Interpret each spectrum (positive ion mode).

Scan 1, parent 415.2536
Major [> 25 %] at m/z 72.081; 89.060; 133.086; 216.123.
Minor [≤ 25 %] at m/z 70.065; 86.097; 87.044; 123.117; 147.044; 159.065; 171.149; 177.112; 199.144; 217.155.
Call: Fragments with one fitting formula: 123.117 C9H15+, 89.060 C4H9O2+, 87.044 C4H7O2+, 86.097 C5H12N+, 72.081 C4H10N+, 70.065 C4H8N+. Possible markers: 89.060 (polyethylene glycol unit), 86.097 (leucine or isoleucine immonium). No confident formula. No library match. RT 113 s.

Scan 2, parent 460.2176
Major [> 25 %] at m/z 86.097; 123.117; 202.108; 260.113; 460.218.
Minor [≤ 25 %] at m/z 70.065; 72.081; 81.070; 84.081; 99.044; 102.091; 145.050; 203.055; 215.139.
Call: Ion formula probably C25H31N3NaO4+. A better scan would help confirm this. (p = 0.70). RT 105 s.
Peaks:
70.065: C4H8N+
72.081: C4H10N+
81.070: C6H9+
84.081: C5H10N+
86.097: C5H12N+
99.044: C5H7O2+
102.091: C5H12NO+
123.117: C9H15+
145.050: C6H9O4+
202.108: C9H16NO4+
203.055: C9H10NNaO3+•
215.139: C10H19N2O3+
260.113: C12H17N2NaO3+•
460.218: precursor
Possible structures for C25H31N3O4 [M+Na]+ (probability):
9% Dicoumaroyl Spermidine, O=C(C=Cc1ccc(O)cc1)NCCCCNCCCNC(=O)C=Cc1ccc(O)cc1
8% O=C1CC(c2ccc(O)cc2)NCCCN(C(=O)C=Cc2ccc(O)cc2)CCCCN1
5% Lunarine, O=C1CCC23C=CC(=O)NCCCCNCCCNC(=O)C=Cc4ccc(c2c4)OC3C1
78% not listed

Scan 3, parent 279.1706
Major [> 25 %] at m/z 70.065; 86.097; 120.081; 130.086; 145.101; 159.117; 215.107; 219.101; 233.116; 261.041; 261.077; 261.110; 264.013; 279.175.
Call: Tentatively H-Leu-Phe-OH, CC(C)CC(N)C(=O)NC(Cc1ccccc1)C(=O)O or a related isomer (C15H22N2O3, [M+H]+). Likely class: Carboxylic acids and derivatives. A better scan would help confirm this. (p = 0.69). RT 122 s.
Peaks:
70.065: C4H8N+
86.097: C5H12N+
120.081: C8H10N+
130.086: C6H12NO2+
215.107: C14H15O2+
219.101: C13H15O3+
233.116: C14H17O3+
Possible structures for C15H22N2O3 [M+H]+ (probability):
19% H-Leu-Phe-OH, CC(C)CC(N)C(=O)NC(Cc1ccccc1)C(=O)O
3% H-Ile-Phe, CCC(C)C(N)C(=O)NC(Cc1ccccc1)C(=O)O
78% not listed

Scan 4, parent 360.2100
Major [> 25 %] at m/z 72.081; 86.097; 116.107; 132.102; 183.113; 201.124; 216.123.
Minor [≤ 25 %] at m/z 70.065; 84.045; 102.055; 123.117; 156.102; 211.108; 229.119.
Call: Tentatively Glu-Val-Leu, CC(C)CC(NC(=O)C(NC(=O)C(N)CCC(=O)O)C(C)C)C(=O)O or a related isomer (C16H29N3O6, [M+H]+). (p = 0.52). RT 99 s.
Peaks:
70.065: C4H8N+
72.081: C4H10N+
84.045: C4H6NO+
86.097: C5H12N+
102.055: C4H8NO2+
116.107: C6H14NO+
123.117: C9H15+
132.102: C6H14NO2+
156.102: C8H14NO2+
183.113: C9H15N2O2+
201.124: C9H17N2O3+
211.108: C10H15N2O3+
216.123: C10H18NO4+
229.119: C10H17N2O4+
Possible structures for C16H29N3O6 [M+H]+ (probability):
36% Glu-Val-Leu, CC(C)CC(NC(=O)C(NC(=O)C(N)CCC(=O)O)C(C)C)C(=O)O
5% Glu-Val-Ile, CCC(C)C(NC(=O)C(NC(=O)C(N)CCC(=O)O)C(C)C)C(=O)O
59% not listed

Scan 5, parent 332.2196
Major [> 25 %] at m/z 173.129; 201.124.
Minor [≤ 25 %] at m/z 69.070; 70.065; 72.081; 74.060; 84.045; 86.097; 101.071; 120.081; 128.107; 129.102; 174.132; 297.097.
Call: Likely formula C15H29N3O5 ([M+H]+, ion C15H30N3O5+). (p = 0.95). RT 100 s.
Peaks:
70.065: C4H8N+
72.081: C4H10N+
74.060: C3H8NO+
84.045: C4H6NO+
86.097: C5H12N+
101.071: C4H9N2O+
120.081: C8H10N+
128.107: C7H14NO+
129.102: C6H13N2O+
173.129: C8H17N2O2+
201.124: C9H17N2O3+
Possible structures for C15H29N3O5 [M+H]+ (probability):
20% Thr-Val-Leu, CC(C)CC(NC(=O)C(NC(=O)C(N)C(C)O)C(C)C)C(=O)O
14% Thr-Val-Ile, CCC(C)C(NC(=O)C(NC(=O)C(N)C(C)O)C(C)C)C(=O)O
66% not listed

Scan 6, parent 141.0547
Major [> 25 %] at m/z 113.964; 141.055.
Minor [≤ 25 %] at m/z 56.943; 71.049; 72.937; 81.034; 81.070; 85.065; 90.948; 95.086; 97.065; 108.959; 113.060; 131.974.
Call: The ion is C7H9O3+. RT 105 s.

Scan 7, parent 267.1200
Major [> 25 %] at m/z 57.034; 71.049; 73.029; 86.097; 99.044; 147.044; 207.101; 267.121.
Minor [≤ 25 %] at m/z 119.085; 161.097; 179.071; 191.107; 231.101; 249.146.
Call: Fragments with one fitting formula: 99.044 C5H7O2+, 86.097 C5H12N+, 73.029 C3H5O2+, 71.049 C4H7O+, 57.034 C3H5O+. Possible markers: 86.097 (leucine or isoleucine immonium). No confident formula. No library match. RT 102 s.

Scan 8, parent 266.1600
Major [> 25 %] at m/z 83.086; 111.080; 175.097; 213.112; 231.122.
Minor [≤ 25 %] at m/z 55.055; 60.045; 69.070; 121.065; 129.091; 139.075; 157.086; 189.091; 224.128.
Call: A weak lead: MG 8:1;O2, C11H20O6, [M+NH4]+. (p = 0.76). RT 118 s.
Peaks:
55.055: C4H7+
69.070: C5H9+
83.086: C6H11+
111.080: C7H11O+
121.065: C8H9O+
129.091: C7H13O2+
139.075: C8H11O2+
157.086: C8H13O3+
175.097: C8H15O4+
213.112: C11H17O4+
231.122: C11H19O5+

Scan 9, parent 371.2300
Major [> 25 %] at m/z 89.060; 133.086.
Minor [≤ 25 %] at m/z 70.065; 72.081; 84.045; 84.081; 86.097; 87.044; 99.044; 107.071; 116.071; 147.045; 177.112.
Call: Fragments with one fitting formula: 89.060 C4H9O2+, 86.097 C5H12N+, 72.081 C4H10N+, 70.065 C4H8N+. Possible markers: 89.060 (polyethylene glycol unit), 86.097 (leucine or isoleucine immonium). No confident formula. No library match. RT 108 s.

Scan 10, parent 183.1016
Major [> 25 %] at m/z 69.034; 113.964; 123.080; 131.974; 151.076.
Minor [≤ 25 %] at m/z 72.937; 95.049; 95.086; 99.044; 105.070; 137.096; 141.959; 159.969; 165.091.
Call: Likely formula C10H14O3 ([M+H]+, ion C10H15O3+). (p = 0.72). RT 121 s.
Peaks:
69.034: C4H5O+
95.049: C6H7O+
95.086: C7H11+
99.044: C5H7O2+
105.070: C8H9+
123.080: C8H11O+
137.096: C9H13O+
151.076: C9H11O2+
165.091: C10H13O2+

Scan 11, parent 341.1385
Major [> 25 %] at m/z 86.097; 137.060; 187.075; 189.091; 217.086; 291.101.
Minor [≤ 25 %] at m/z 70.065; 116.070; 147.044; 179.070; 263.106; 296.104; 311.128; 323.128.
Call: Neutral losses: H2O to 323.128, CH2O to 311.128. Fragments with one fitting formula: 116.070 C5H10NO2+, 86.097 C5H12N+, 70.065 C4H8N+. Possible markers: 86.097 (leucine or isoleucine immonium), 70.065 (proline immonium). No confident formula. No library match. RT 111 s.

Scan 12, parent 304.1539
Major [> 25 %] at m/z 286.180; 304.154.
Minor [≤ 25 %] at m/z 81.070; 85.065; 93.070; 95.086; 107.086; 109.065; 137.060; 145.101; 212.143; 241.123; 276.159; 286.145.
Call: Ion formula probably C17H22NO4+. A better scan would help confirm this. (p = 0.88). RT 132 s.
Peaks:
81.070: C6H9+
85.065: C5H9O+
93.070: C7H9+
95.086: C7H11+
107.086: C8H11+
109.065: C7H9O+
137.060: C8H9O2+
212.143: C15H18N+
241.123: C16H17O2+
276.159: C16H22NO3+
286.145: C17H20NO3+
304.154: precursor

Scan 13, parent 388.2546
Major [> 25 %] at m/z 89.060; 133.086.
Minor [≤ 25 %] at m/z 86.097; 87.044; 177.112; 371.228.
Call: [M+NH4]+ of C16H34O9, probably Octaethylene glycol, OCCOCCOCCOCCOCCOCCOCCOCCO. Likely class: Organooxygen compounds. (p = 0.90). RT 108 s.
Peaks:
89.060: C4H9O2+
177.112: C8H17O4+
371.228: C16H35O9+
Possible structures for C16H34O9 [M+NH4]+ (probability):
90% Octaethylene glycol, OCCOCCOCCOCCOCCOCCOCCOCCO
10% not listed

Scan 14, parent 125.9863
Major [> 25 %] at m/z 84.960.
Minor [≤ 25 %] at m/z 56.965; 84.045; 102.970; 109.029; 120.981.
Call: Probably not a sample metabolite as such: calcium adduct ion, CaC3H4NO2+. (p = 0.65). RT 111 s.

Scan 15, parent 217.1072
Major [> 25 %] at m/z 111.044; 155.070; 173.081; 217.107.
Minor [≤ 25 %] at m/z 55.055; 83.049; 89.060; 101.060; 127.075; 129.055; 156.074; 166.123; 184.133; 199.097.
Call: [M+H]+ of C10H16O5; best candidate, uncertain: Lactone G (AA-DEG), O=C1CCCCC(=O)OCCOCCO1. (p = 0.62). RT 125 s.
Peaks:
55.055: C4H7+
83.049: C5H7O+
89.060: C4H9O2+
101.060: C5H9O2+
111.044: C6H7O2+
127.075: C7H11O2+
129.055: C6H9O3+
155.070: C8H11O3+
173.081: C8H13O4+
199.097: C10H15O4+
217.107: precursor
Possible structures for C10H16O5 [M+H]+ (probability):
62% Lactone G (AA-DEG), O=C1CCCCC(=O)OCCOCCO1
38% not listed

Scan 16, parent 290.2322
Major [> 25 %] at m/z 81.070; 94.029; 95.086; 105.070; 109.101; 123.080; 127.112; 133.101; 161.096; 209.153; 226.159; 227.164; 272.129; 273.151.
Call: Ion formula probably C15H32NO4+. (p = 0.61). RT 132 s.
Peaks:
81.070: C6H9+
94.029: C5H4NO+
95.086: C7H11+
105.070: C8H9+
109.101: C8H13+
123.080: C8H11O+
127.112: C8H15O+
209.153: C13H21O2+
227.164: C13H23O3+

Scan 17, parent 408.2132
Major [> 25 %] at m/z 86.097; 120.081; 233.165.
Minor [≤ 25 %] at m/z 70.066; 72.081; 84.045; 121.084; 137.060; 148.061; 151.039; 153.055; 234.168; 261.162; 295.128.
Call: Likely formula C20H29N3O6 ([M+H]+, ion C20H30N3O6+). Likely class: Polypeptides. (p = 0.98). RT 102 s.
Peaks:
70.066: C4H8N+
72.081: C4H10N+
84.045: C4H6NO+
86.097: C5H12N+
120.081: C8H10N+
137.060: C8H9O2+
148.061: C5H10NO4+
151.039: C8H7O3+
233.165: C14H21N2O+
295.128: C14H19N2O5+
Possible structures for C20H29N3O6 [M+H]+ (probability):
28% Leu-Phe-Glu, CC(C)CC(N)C(=O)NC(Cc1ccccc1)C(=O)NC(CCC(=O)O)C(=O)O
17% Ile-Phe-Glu, CCC(C)C(N)C(=O)NC(Cc1ccccc1)C(=O)NC(CCC(=O)O)C(=O)O
55% not listed

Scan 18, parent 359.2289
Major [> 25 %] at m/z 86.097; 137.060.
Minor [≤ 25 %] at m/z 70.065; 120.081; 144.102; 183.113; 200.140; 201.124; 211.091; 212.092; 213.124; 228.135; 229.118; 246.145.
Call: Tentatively Leu-Asn-Ile, CCC(C)C(NC(=O)C(CC(N)=O)NC(=O)C(N)CC(C)C)C(=O)O or a related isomer (C16H30N4O5, [M+H]+). (p = 0.51). RT 116 s.
Peaks:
70.065: C4H8N+
86.097: C5H12N+
120.081: C8H10N+
137.060: C8H9O2+
144.102: C7H14NO2+
183.113: C9H15N2O2+
200.140: C9H18N3O2+
201.124: C9H17N2O3+
212.092: C10H14NO4+
213.124: C10H17N2O3+
228.135: C10H18N3O3+
229.118: C10H17N2O4+
246.145: C10H20N3O4+
Possible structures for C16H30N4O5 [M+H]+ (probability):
17% Leu-Asn-Ile, CCC(C)C(NC(=O)C(CC(N)=O)NC(=O)C(N)CC(C)C)C(=O)O
12% Ile-Asn-Ile, CCC(C)C(N)C(=O)NC(CC(N)=O)C(=O)NC(C(=O)O)C(C)CC
7% Ile-Asn-Leu, CCC(C)C(N)C(=O)NC(CC(N)=O)C(=O)NC(CC(C)C)C(=O)O
6% Leu-Asn-Leu, CC(C)CC(N)C(=O)NC(CC(N)=O)C(=O)NC(CC(C)C)C(=O)O
58% not listed

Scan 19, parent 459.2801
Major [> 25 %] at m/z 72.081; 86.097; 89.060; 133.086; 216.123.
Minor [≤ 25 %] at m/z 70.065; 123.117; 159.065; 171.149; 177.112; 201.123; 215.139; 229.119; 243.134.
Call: Likely formula C21H38N4O7 ([M+H]+, ion C21H39N4O7+). (p = 0.88). RT 118 s.
Peaks:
70.065: C4H8N+
72.081: C4H10N+
86.097: C5H12N+
89.060: C4H9O2+
123.117: C9H15+
159.065: C7H11O4+
171.149: C9H19N2O+
177.112: C8H17O4+
201.123: C9H17N2O3+
215.139: C10H19N2O3+
216.123: C10H18NO4+
229.119: C10H17N2O4+
243.134: C11H19N2O4+

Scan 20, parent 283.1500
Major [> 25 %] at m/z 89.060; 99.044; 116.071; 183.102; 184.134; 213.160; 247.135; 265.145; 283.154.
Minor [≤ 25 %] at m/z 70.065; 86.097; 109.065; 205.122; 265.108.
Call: Fragments with one fitting formula: 116.071 C5H10NO2+, 99.044 C5H7O2+, 89.060 C4H9O2+, 86.097 C5H12N+, 70.065 C4H8N+. Possible markers: 89.060 (polyethylene glycol unit), 86.097 (leucine or isoleucine immonium), 70.065 (proline immonium). No confident formula. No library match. RT 107 s.

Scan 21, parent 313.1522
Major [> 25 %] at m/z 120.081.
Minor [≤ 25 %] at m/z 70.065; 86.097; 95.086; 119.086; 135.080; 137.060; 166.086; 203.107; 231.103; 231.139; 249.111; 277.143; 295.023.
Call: Fragments with one fitting formula: 120.081 C8H10N+, 119.086 C9H11+, 95.086 C7H11+, 86.097 C5H12N+, 70.065 C4H8N+. Possible markers: 120.081 (phenylalanine immonium). No confident formula. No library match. RT 128 s.

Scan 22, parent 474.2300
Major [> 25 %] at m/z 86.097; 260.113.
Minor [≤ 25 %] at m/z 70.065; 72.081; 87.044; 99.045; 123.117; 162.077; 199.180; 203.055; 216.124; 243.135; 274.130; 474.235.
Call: Ion formula probably C20H37NNaO10+. Another ion of the same compound would help confirm this. (p = 0.80). RT 124 s.
Peaks:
70.065: C4H8N+
72.081: C4H10N+
86.097: C5H12N+
87.044: C4H7O2+
99.045: C5H7O2+
123.117: C9H15+
162.077: C6H12NO4+
203.055: C8H11O6+
216.124: C10H18NO4+
260.113: C11H18NO6+
474.235: precursor

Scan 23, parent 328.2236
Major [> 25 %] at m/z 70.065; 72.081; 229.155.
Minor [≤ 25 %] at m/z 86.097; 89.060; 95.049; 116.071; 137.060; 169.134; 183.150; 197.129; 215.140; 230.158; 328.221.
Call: Tentatively Diprotin B, CC(C)CC(NC(=O)C1CCCN1C(=O)C(N)C(C)C)C(=O)O or a related isomer (C16H29N3O4, [M+H]+). Likely class: Carboxylic acids and derivatives. (p = 0.52). RT 105 s.
Peaks:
70.065: C4H8N+
72.081: C4H10N+
86.097: C5H12N+
95.049: C6H7O+
116.071: C5H10NO2+
137.060: C8H9O2+
169.134: C9H17N2O+
183.150: C10H19N2O+
197.129: C10H17N2O2+
215.140: C10H19N2O3+
229.155: C11H21N2O3+
328.221: precursor
Possible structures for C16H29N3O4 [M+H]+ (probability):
30% Diprotin B, CC(C)CC(NC(=O)C1CCCN1C(=O)C(N)C(C)C)C(=O)O
11% CCC(C)C(NC(=O)C1CCCN1C(=O)C(N)C(C)C)C(=O)O
59% not listed

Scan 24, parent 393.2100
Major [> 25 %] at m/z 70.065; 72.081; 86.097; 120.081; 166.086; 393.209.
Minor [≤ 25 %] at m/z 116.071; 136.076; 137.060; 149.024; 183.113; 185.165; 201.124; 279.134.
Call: Fragments with one fitting formula: 120.081 C8H10N+, 116.071 C5H10NO2+, 86.097 C5H12N+, 72.081 C4H10N+, 70.065 C4H8N+. Possible markers: 120.081 (phenylalanine immonium), 86.097 (leucine or isoleucine immonium), 70.065 (proline immonium). No confident formula. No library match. RT 109 s.

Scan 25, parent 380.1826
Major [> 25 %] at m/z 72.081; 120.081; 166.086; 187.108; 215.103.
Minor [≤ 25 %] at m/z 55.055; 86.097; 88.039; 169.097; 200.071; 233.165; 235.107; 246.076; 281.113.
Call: Tentatively Val-Asp-Phe, CC(C)C(N)C(=O)NC(CC(=O)O)C(=O)NC(Cc1ccccc1)C(=O)O or a related isomer (C18H25N3O6, [M+H]+). Likely class: Polypeptides. (p = 0.58). RT 110 s.
Peaks:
55.055: C4H7+
72.081: C4H10N+
86.097: C5H12N+
88.039: C3H6NO2+
120.081: C8H10N+
166.086: C9H12NO2+
169.097: C8H13N2O2+
187.108: C8H15N2O3+
200.071: C12H10NO2+
215.103: C9H15N2O4+
233.165: C14H21N2O+
235.107: C12H15N2O3+
246.076: C13H12NO4+
281.113: C13H17N2O5+
Possible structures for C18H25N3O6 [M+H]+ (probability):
58% Val-Asp-Phe, CC(C)C(N)C(=O)NC(CC(=O)O)C(=O)NC(Cc1ccccc1)C(=O)O
42% not listed

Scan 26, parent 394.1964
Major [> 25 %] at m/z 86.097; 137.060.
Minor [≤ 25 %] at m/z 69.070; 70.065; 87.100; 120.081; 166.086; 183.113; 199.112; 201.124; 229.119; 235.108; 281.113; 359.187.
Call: Likely formula C19H27N3O6 ([M+H]+, ion C19H28N3O6+). (p = 0.97). RT 123 s.
Peaks:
69.070: C5H9+
86.097: C5H12N+
120.081: C8H10N+
137.060: C8H9O2+
166.086: C9H12NO2+
183.113: C9H15N2O2+
199.112: C14H15O+
201.124: C9H17N2O3+
229.119: C10H17N2O4+
235.108: C12H15N2O3+
281.113: C13H17N2O5+
Possible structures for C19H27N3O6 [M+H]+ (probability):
30% Ile-Asp-Phe, CCC(C)C(N)C(=O)NC(CC(=O)O)C(=O)NC(Cc1ccccc1)C(=O)O
12% Leu-Asp-Phe, CC(C)CC(N)C(=O)NC(CC(=O)O)C(=O)NC(Cc1ccccc1)C(=O)O
58% not listed

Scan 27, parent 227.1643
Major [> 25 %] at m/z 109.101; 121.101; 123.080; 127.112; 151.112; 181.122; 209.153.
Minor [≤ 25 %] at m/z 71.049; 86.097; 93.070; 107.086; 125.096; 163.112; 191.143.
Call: Neutral losses: H2O to 209.153, 2 H2O to 191.143, C2H6O to 181.122. Fragments with one fitting formula: 151.112 C10H15O+, 127.112 C8H15O+, 125.096 C8H13O+, 109.101 C8H13+, 107.086 C8H11+, 93.070 C7H9+, 71.049 C4H7O+. No confident formula. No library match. RT 132 s.

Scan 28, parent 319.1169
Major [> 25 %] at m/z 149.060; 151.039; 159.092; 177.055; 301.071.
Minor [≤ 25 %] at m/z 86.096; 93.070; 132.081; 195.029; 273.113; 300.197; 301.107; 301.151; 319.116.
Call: Neutral losses: H2O to 301.107, CH2O2 to 273.113. Fragments with one fitting formula: 159.092 C10H11N2+, 132.081 C9H10N+, 93.070 C7H9+, 86.096 C5H12N+. Possible markers: 159.092 (tryptophan immonium), 86.096 (leucine or isoleucine immonium). No confident formula. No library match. RT 130 s.

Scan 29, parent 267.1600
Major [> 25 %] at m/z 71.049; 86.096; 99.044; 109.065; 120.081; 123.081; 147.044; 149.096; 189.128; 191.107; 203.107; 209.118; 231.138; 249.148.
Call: Fragments with one fitting formula: 149.096 C10H13O+, 123.081 C8H11O+, 120.081 C8H10N+, 99.044 C5H7O2+, 86.096 C5H12N+, 71.049 C4H7O+. Possible markers: 120.081 (phenylalanine immonium), 86.096 (leucine or isoleucine immonium). No confident formula. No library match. RT 105 s.

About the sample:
Source given for the study: environmental samples
MS platform: Q Exactive
Preparation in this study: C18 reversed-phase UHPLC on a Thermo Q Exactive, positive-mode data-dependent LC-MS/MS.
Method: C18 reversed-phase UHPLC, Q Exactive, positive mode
Data set: EMP 500 Metabolomics
Repository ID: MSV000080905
